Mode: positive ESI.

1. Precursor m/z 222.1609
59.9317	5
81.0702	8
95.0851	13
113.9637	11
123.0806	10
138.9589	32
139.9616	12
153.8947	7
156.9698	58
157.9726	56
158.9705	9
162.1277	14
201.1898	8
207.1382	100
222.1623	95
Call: Unassigned. Retention 2.7 min.

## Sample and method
Mass spectrometer: Q Exactive
Method: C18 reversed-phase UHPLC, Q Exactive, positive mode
Run type: blank
Project: SEED - Rat Cecum
Keywords: SEED, CMI, rat, cecum
MassIVE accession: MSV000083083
